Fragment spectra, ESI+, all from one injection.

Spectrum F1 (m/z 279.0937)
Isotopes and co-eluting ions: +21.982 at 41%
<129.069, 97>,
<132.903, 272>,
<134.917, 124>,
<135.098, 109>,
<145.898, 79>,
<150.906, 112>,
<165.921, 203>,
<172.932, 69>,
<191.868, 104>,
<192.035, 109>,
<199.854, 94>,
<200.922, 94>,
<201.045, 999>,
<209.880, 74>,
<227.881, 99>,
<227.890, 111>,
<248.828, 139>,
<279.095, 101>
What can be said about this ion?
Tentative composition C18H16OP+. Much of the strong signal is not assigned to this ion. Retention time: 0.2 min. Collision energy 15.

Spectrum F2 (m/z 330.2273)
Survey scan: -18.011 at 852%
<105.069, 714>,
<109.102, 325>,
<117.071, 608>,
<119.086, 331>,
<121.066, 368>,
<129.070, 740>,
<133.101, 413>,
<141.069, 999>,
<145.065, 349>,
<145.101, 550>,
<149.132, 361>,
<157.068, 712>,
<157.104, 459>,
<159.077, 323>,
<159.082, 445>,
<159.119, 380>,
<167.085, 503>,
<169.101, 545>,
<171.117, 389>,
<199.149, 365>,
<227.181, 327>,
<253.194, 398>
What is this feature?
Fragments with one fitting formula: 169.101 C13H13+, 145.101 C11H13+, 119.086 C9H11+, 117.071 C9H9+, 109.102 C8H13+. Retention time: 6.3 min. Collision energy 15.

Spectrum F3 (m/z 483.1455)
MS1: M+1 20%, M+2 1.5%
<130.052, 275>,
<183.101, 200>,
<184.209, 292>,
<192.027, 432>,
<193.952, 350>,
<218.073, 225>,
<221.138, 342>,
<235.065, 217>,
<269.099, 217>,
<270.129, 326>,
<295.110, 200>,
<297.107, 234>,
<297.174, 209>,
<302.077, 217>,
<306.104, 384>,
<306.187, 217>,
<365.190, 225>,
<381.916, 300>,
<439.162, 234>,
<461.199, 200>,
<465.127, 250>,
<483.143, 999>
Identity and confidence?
Tentative composition C20H28NaO12+. A better scan would help confirm this. Retention time: 4.0 min. Collision energy 15.

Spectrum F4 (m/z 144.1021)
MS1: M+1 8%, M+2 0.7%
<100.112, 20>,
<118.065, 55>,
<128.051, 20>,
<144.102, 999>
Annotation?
Tentative composition C7H14NO2+. Retention time: 1.3 min. Collision energy 15.

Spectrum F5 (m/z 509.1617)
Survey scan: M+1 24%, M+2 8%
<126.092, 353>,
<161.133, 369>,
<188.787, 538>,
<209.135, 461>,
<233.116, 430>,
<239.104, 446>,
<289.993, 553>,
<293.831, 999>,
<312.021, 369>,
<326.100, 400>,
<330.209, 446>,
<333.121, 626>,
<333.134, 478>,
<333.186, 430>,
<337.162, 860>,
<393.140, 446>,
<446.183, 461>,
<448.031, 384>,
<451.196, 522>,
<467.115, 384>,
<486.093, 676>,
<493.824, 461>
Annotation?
Tentative composition C22H30NaO12+. A better scan would help confirm this. Much of the strong signal is not assigned to this ion. Retention time: 4.2 min. Collision energy 15.

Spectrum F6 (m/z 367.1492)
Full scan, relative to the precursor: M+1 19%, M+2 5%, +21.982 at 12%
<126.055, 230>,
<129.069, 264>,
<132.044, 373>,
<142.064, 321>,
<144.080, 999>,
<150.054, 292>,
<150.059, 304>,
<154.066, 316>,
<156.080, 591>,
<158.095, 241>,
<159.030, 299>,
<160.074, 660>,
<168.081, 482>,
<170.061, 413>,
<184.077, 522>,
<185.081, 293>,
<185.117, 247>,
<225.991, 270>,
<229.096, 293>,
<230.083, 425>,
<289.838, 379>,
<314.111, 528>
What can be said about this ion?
The ion at 184.077 would be the monomer if this is a proton-bound dimer. Candidate ion formulas, none certain: C17H23N2O7+ (score 0.54, explains 87%). If right, neutral C17H22N2O7, [M+H]+. Assuming C17H23N2O7+: assigned ions: 230.083 C13H12NO3+, 229.096 C13H13N2O2+, 185.117 C10H17O3+, 185.081 C9H13O4+, 184.077 C12H10NO+, 170.061 C11H8NO+, 168.081 C12H10N+, 159.030 C6H7O5+, 156.080 C11H10N+, 154.066 C11H8N+, 144.080 C10H10N+, 142.064 C10H8N+, 132.044 C8H6NO+, 129.069 C10H9+, 126.055 C6H8NO2+. Retention time: 1.3 min. Collision energy 15.

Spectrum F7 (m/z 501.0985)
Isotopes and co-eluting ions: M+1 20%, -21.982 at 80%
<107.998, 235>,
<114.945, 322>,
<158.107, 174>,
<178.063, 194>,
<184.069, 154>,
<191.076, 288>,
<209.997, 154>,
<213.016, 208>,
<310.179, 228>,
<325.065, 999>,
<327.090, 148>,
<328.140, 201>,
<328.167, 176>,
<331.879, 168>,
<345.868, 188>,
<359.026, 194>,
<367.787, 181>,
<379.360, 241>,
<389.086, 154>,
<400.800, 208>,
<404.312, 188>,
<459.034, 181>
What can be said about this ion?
Tentative composition C22H22NaO12+. A better scan would help confirm this. Much of the strong signal is not assigned to this ion. Retention time: 4.7 min. Collision energy 15.

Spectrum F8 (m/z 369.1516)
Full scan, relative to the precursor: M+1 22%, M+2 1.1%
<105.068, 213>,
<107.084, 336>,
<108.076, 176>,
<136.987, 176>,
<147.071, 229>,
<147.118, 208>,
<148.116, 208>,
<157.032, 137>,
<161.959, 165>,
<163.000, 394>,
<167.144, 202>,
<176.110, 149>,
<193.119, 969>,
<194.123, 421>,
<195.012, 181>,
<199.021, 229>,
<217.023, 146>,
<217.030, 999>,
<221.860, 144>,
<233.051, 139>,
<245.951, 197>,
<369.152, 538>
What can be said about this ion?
Tentative composition C16H26NaO8+. Retention time: 4.9 min. Collision energy 15.

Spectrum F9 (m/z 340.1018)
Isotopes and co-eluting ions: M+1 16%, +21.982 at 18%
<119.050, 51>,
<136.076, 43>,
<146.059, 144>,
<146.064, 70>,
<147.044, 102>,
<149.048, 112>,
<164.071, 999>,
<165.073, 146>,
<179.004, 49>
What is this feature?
Likely formula C15H17NO8 ([M+H]+, ion C15H18NO8+). Estimated probability 0.81. Retention time: 1.2 min. Collision energy 15.
Peak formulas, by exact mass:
- m/z 119.050 C8H7O+
- m/z 136.076 C8H10NO+
- m/z 147.044 C9H7O2+
- m/z 164.071 C9H10NO2+

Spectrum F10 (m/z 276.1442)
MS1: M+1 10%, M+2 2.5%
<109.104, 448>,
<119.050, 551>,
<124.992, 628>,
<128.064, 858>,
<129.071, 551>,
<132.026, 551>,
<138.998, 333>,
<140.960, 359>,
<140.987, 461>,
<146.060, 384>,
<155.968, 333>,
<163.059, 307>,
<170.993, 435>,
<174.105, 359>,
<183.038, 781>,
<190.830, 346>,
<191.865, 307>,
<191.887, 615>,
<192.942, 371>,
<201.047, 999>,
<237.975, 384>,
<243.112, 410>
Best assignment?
Fragments with one fitting formula: 129.071 C10H9+. Retention time: 1.2 min. Collision energy 15.

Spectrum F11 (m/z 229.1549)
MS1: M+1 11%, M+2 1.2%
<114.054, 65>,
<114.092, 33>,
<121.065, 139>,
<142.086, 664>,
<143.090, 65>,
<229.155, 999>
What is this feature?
[M]+ of C11H21N2O3; best candidate, uncertain: Tmap, CC(C(=O)N1CCCC1C(=O)[O-])[N+](C)(C)C. Estimated probability 0.65. Retention time: 1.5 min. Collision energy 15.
Peak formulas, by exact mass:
- m/z 114.054 C5H8NO2+
- m/z 114.092 C6H12NO+
- m/z 121.065 C8H9O+
- m/z 142.086 C7H12NO2+ loss of C4H9NO
- m/z 229.155 C11H21N2O3+ (precursor)
Ranked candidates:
- Tmap, CC(C(=O)N1CCCC1C(=O)[O-])[N+](C)(C)C as [M]+: 0.65
- C[N+](C)(C)CCC(=O)N1CCCC1C(=O)O as [M]+ (in silico): 0.03
- something else: 0.32

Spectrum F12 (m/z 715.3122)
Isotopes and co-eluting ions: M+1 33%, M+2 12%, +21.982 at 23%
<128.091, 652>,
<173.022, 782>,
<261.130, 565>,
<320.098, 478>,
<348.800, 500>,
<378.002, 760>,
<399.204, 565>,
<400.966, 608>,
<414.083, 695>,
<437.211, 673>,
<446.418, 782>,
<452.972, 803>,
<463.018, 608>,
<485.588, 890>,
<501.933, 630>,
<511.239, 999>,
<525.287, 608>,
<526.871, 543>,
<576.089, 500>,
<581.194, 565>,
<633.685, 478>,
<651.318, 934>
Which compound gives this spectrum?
Tentative composition C32H53NNaO13S+. What was isolated is the M+1 isotope of that ion. Retention time: 4.7 min. Collision energy 15.

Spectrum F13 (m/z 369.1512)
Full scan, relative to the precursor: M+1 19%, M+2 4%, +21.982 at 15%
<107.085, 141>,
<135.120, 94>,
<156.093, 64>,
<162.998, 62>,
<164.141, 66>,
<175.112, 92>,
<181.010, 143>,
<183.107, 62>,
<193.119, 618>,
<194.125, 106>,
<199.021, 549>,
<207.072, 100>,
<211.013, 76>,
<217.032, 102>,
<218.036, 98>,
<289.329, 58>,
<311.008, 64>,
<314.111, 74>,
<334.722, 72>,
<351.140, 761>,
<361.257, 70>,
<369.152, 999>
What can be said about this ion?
Tentative composition C16H26NaO8+. Estimated probability 0.78. Retention time: 4.1 min. Collision energy 15.
Peak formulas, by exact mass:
- m/z 107.085 C8H11+
- m/z 175.112 C12H15O+
- m/z 181.010 C6H6NaO5+
- m/z 193.119 C10H18NaO2+
- m/z 199.021 C6H8NaO6+
- m/z 217.032 C6H10NaO7+
- m/z 351.140 C16H24NaO7+ loss of H2O
- m/z 369.152 C16H26NaO8+ (precursor)

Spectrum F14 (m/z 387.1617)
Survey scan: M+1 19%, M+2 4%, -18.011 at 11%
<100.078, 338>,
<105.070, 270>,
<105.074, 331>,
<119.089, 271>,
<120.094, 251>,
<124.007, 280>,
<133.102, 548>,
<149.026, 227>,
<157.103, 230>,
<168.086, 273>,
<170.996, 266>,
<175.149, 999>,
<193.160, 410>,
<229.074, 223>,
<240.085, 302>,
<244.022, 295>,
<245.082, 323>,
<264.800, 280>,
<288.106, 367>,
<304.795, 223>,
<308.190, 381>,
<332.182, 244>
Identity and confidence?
Tentative composition C16H28NaO9+. This ion alone may not settle the call. Much of the strong signal is not assigned to this ion. Retention time: 2.9 min. Collision energy 15.

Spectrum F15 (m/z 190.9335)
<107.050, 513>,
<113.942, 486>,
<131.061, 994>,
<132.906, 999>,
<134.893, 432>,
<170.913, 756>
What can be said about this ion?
Reads as inorganic or metal-containing ion. A better scan would help confirm this. Estimated probability 0.78. Retention time: 0.4 min. Collision energy 15.

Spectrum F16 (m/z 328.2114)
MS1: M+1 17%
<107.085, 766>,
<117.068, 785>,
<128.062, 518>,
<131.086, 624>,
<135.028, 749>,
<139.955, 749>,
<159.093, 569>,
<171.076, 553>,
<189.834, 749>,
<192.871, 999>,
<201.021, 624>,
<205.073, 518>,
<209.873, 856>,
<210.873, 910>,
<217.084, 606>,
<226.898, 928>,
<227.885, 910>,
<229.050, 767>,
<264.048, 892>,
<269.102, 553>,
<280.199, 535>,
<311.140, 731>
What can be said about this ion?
Tentative composition C17H30NO5+. Much of the strong signal is not assigned to this ion. Retention time: 3.7 min. Collision energy 15.

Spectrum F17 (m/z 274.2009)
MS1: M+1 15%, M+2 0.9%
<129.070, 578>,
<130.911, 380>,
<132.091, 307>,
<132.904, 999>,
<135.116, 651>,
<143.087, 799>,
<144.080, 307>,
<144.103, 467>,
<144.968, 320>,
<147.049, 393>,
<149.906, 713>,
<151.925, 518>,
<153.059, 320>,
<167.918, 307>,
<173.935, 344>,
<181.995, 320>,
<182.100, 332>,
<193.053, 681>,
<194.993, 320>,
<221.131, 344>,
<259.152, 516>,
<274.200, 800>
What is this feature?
No confident match or formula. Retention time: 4.2 min. Collision energy 15.

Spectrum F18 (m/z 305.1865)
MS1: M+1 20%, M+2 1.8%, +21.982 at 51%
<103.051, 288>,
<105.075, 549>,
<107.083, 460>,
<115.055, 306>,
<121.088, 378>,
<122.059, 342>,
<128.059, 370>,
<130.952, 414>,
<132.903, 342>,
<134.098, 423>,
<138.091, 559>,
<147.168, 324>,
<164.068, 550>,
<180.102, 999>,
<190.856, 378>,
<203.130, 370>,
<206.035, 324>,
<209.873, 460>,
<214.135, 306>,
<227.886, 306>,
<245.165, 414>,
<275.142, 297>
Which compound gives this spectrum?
Losses from the precursor: C2H4O2 to 245.165. Fragments with one fitting formula: 115.055 C9H7+. Retention time: 4.5 min. Collision energy 15.

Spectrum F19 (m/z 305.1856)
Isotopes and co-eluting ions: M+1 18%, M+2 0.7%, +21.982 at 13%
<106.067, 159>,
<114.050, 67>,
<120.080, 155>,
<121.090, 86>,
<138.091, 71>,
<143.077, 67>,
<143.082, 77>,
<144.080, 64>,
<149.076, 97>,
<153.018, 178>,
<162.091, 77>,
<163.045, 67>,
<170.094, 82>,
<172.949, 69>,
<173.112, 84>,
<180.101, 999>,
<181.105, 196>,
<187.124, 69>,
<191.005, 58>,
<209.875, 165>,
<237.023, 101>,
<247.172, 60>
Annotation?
Candidate ion formulas, none certain: C17H25N2O3+ (score 0.23, explains 48%). Retention time: 3.8 min. Collision energy 15.

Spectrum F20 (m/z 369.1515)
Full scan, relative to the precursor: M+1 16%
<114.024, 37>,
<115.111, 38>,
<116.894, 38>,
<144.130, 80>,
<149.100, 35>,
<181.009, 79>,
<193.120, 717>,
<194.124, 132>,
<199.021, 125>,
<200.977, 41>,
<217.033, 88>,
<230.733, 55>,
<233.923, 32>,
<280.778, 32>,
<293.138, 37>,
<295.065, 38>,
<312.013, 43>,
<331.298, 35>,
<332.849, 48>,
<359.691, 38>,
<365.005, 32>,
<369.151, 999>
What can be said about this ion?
Tentative composition C16H26NaO8+. Estimated probability 0.57. Retention time: 4.6 min. Collision energy 15.
Peak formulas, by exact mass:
- m/z 115.111 C7H15O+
- m/z 181.009 C6H6NaO5+
- m/z 193.120 C10H18NaO2+
- m/z 199.021 C6H8NaO6+
- m/z 369.151 C16H26NaO8+ (precursor)

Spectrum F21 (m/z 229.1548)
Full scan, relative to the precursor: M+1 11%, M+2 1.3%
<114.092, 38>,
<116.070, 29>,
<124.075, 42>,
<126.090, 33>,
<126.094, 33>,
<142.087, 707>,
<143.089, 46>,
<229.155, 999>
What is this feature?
[M]+ of C11H21N2O3; best candidate, uncertain: Tmap, CC(C(=O)N1CCCC1C(=O)[O-])[N+](C)(C)C. Estimated probability 0.65. Retention time: 1.3 min. Collision energy 15.
Peak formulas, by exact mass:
- m/z 114.092 C6H12NO+
- m/z 116.070 C5H10NO2+
- m/z 124.075 C7H10NO+
- m/z 126.090 C7H12NO+
- m/z 142.087 C7H12NO2+ loss of C4H9NO
- m/z 229.155 C11H21N2O3+ (precursor)
Ranked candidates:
- Tmap, CC(C(=O)N1CCCC1C(=O)[O-])[N+](C)(C)C as [M]+: 0.65
- C[N+](C)(C)CCC(=O)N1CCCC1C(=O)O as [M]+ (in silico): 0.03
- something else: 0.32

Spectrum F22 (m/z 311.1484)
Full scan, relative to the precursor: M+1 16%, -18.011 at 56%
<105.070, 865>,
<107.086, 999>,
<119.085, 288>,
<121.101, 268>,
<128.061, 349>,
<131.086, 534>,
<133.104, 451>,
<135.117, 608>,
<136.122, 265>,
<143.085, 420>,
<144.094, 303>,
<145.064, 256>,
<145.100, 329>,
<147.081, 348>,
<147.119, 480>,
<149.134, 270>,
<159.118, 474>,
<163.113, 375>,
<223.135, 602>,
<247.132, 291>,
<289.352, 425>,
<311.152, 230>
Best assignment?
Likely formula C16H22O6 ([M+H]+, ion C16H23O6+). Estimated probability 0.84. Retention time: 4.6 min. Collision energy 15.
Peak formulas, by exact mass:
- m/z 105.070 C8H9+
- m/z 107.086 C8H11+
- m/z 119.085 C9H11+
- m/z 121.101 C9H13+
- m/z 131.086 C10H11+
- m/z 135.117 C10H15+
- m/z 143.085 C11H11+
- m/z 145.064 C10H9O+
- m/z 147.081 C10H11O+
- m/z 149.134 C11H17+
- m/z 159.118 C12H15+
- m/z 163.113 C11H15O+
- m/z 223.135 C13H19O3+ loss of C3H4O3
- m/z 247.132 C15H19O3+ loss of CH2O2 + H2O
- m/z 311.152 C16H23O6+ (precursor)

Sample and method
Mass spectrometer: Waters SYNAPT G2-S
